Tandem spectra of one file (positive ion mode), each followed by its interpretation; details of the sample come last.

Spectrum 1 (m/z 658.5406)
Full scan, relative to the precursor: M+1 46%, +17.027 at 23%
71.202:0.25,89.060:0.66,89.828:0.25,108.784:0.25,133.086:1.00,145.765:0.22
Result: Ion formula probably C41H72NO5+. Retention 881 s. Energy setting: 30.

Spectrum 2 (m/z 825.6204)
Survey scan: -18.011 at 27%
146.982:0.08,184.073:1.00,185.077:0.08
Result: Ion formula probably C47H87NO8P+. Retention 881 s. Energy setting: 30.

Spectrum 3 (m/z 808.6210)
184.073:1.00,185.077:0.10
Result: Ion formula probably C47H87NO7P+. The spectrum may be mixed. Retention 881 s. Energy setting: 30.
Annotated peaks: 184.073 = C5H15NO4P+

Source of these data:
Source: Caenorhabditis elegans
Mass spectrometer: Thermo Orbitrap ID-X Tribrid
Sample: medium: NGM plates with OP50, 51 mM NaCl; genotype: osm-8(dr170) ptr-23(dr180) double mutant; material: whole worms (day 1 adults); method: positive mode lipidomics, C18; time: day 1 adult; chromatography: Reversed phase; Thermo Accucore Vanquish C18+ UHPLC (100 x 2.1mm, 1.5um)
Dataset: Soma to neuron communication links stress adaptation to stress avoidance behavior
